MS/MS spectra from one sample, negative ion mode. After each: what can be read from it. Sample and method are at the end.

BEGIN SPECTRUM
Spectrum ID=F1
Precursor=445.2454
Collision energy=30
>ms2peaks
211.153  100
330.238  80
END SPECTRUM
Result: Ion formula probably C22H37O9-. This ion alone may not settle the call. Much of the strong signal is not assigned to this ion. Retention time: 262 s.

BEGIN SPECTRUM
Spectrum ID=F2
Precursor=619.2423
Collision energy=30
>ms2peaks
161.024  100 C9H5O3-
575.252  67
179.035  14 C9H7O4-
135.045  8 C8H7O2-
533.239  5 C28H37O10- (loss of C3H2O3)
133.029  4 C8H5O2-
371.244  4
END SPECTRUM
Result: Ion formula probably C31H39O13-. Confidence 0.60. The spectrum may be mixed. Retention time: 253 s.

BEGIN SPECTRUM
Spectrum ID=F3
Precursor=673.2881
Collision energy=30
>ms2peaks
565.248  100 C35H35NO6-•
609.235  36 C34H33N4O7- (loss of C2H8O2)
641.265  36
504.178  32
518.193  30 C28H28N3O7-
550.217  23 C29H32N3O8-
285.123  16 C16H17N2O3-
412.165  13 C25H22N3O3-
673.284  13 C36H41N4O9- (precursor)
293.130  11 C18H17N2O2-
400.171  11
161.024  10 C9H5O3-
358.153  9
497.255  8 C30H33N4O3-
460.184  8
152.073  7
511.217  5 C26H31N4O7-
END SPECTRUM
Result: Likely formula C36H42N4O9 ([M-H]-, ion C36H41N4O9-). Likely class: Tetrapyrroles and derivatives. Confidence 0.87. Retention time: 262 s.

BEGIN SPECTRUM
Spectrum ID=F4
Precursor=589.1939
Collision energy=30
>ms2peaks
161.024  100 C9H5O3-
179.036  21 C9H7O4-
545.205  17
203.034  14 C11H7O4-
135.044  10 C8H7O2-
221.048  9
133.028  7 C8H5O2-
323.076  5 C15H15O8-
179.111  4
191.056  4
177.053  3
END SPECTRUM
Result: Likely formula C29H34O13 ([M-H]-, ion C29H33O13-). Confidence 0.88. Retention time: 258 s.

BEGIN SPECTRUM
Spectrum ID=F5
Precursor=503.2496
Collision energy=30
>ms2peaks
173.045  100 C7H9O5-
165.129  85 C11H17O-
183.139  73 C11H19O2-
END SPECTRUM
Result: Ion formula probably C24H39O11-. Confidence 0.72. Retention time: 264 s.

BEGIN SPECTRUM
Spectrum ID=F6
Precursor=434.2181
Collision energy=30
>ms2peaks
164.072  100 C9H10NO2-
206.082  41 C11H12NO3-
147.045  19 C9H7O2-
227.128  6 C12H19O4-
225.150  5
374.201  5
434.222  5 C23H32NO7- (precursor)
END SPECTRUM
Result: Likely formula C23H33NO7 ([M-H]-, ion C23H32NO7-). Likely class: Carboxylic acids and derivatives. Confidence 0.78. Retention time: 260 s.

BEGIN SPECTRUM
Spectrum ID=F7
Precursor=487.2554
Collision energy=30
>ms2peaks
161.024  100 C9H5O3-
135.045  24 C8H7O2-
425.991  9
END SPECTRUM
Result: Ion formula probably C24H39O10-. This ion alone may not settle the call. Confidence 0.60. Retention time: 267 s.

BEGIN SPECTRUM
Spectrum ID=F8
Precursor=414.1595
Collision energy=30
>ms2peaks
334.203  100 C19H28NO4- (loss of SO3)
164.071  87 C9H10NO2-
147.043  19
186.148  19
168.137  16
316.193  8
163.929  7
END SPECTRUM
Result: Likely formula C19H29NO7S ([M-H]-, ion C19H28NO7S-). Likely class: Carboxylic acids and derivatives. Confidence 0.89. Retention time: 264 s.
Ranked candidates for C19H29NO7S [M-H]-: 0.14 O=C(CCCCCCCCCOS(=O)(=O)O)NC(Cc1ccccc1)C(=O)O (in silico); 0.86 something else

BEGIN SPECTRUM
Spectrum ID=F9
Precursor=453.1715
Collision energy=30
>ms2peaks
373.213  100 C21H29N2O4- (loss of SO3)
203.083  47 C11H11N2O2-
244.156  32
453.170  22 C21H29N2O7S- (precursor)
193.050  12 C10H9O4-
329.223  9 C20H29N2O2-
161.024  6 C9H5O3-
116.050  5 C8H6N-
135.044  4 C8H7O2-
192.042  3
END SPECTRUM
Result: Likely formula C21H30N2O7S ([M-H]-, ion C21H29N2O7S-). Confidence 0.84. Retention time: 256 s.
Ranked candidates for C21H30N2O7S [M-H]-: 0.13 O=C(CCCCCCCCCOS(=O)(=O)O)NC(Cc1c[nH]c2ccccc12)C(=O)O (in silico); 0.05 CC(CCCCCCCC(=O)NC(Cc1c[nH]c2ccccc12)C(=O)O)OS(=O)(=O)O (in silico); 0.82 something else

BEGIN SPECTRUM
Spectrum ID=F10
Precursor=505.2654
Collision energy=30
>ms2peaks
417.248  100 C21H37O8- (loss of C3H4O3)
223.134  62 C13H19O3-
255.196  43 C15H27O3-
205.124  43
161.025  40 C9H5O3-
END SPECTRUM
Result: Ion formula probably C24H41O11-. This scan alone may not settle the call. Confidence 0.75. Retention time: 261 s.

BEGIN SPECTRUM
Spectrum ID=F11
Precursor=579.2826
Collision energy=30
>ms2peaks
161.024  100 C9H5O3-
579.283  56 C30H43O11- (precursor)
179.035  27 C9H7O4-
535.220  15
193.051  12 C10H9O4-
535.310  6
133.028  6
135.044  5 C8H7O2-
137.025  5 C7H5O3-
339.070  5
END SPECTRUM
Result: [M-H]- of C30H44O11; a weak lead is CC(C)C1(O)CCC2(C)C(OC3OC(COC(=O)C=Cc4ccc(O)c(O)c4)C(O)C(O)C3O)CCC(C)(O)C2C1 or something close to it. Likely class: Prenol lipids. Confidence 0.51. Retention time: 269 s.
Ranked candidates for C30H44O11 [M-H]-: 0.32 CC(C)C1(O)CCC2(C)C(OC3OC(COC(=O)C=Cc4ccc(O)c(O)c4)C(O)C(O)C3O)CCC(C)(O)C2C1; 0.04 CC(C)C1CCC2(C)C(O)CCC(C)(O)C2C1OC1OC(COC(=O)C=Cc2ccc(O)c(O)c2)C(O)C(O)C1O (in silico); 0.64 something else

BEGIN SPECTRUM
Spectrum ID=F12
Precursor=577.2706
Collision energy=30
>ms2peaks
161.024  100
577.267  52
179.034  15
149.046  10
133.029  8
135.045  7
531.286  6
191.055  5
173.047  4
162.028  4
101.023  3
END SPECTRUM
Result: Formula candidates: C28H41N4O7S- (86% of fragment height). Retention time: 259 s.

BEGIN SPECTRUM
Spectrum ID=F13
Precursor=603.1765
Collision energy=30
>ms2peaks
361.188  100
173.045  94 C7H9O5-
603.177  56 C26H35O14S- (precursor)
441.144  47 C17H29O11S-
423.134  25
441.177  20
191.056  11 C7H11O6-
187.134  11 C10H19O3-
585.163  10 C26H33O13S- (loss of H2O)
267.122  10
161.024  9 C9H5O3-
223.135  9
557.169  5 C25H33O12S- (loss of CH2O2)
395.135  4 C19H23O9-
267.091  4 C10H19O6S-
361.298  4
179.034  3
END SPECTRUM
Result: Likely formula C26H36O14S ([M-H]-, ion C26H35O14S-). Confidence 0.83. Retention time: 254 s.

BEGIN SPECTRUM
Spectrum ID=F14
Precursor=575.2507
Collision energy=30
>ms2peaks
161.024  100 C9H5O3-
575.252  44 C30H39O11- (precursor)
162.027  20
179.035  14 C9H7O4-
531.178  10
135.044  6 C8H7O2-
133.029  6 C8H5O2-
191.055  5
163.031  4
173.044  3
END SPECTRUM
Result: Likely formula C30H40O11 ([M-H]-, ion C30H39O11-). Confidence 0.84. The spectrum may be mixed. Retention time: 256 s.

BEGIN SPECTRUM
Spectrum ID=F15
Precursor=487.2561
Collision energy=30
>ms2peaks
161.024  100 C9H5O3-
133.030  17 C8H5O2-
135.044  14 C8H7O2-
179.035  8 C9H7O4-
323.077  4
163.075  3
END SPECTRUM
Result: Ion formula probably C24H39O10-. Confidence 0.60. The spectrum may be mixed. Retention time: 257 s.

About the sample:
Source: Ipomoea batatas
Instrument: Shimadzu LCMS-9030
Study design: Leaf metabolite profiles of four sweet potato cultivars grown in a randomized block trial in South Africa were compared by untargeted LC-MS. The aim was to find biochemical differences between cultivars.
Preparation in this study: Leaves ground in liquid nitrogen, extracted with 80% ice-cold methanol, sonicated, centrifuged, filtered (0.22 µm). Reversed-phase C18 UHPLC, Shimadzu LCMS-9030 qTOF, negative mode.
Method: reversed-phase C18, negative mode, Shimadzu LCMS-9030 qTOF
Strain: Jane
Extract: 80% methanol
Material: leaves
Data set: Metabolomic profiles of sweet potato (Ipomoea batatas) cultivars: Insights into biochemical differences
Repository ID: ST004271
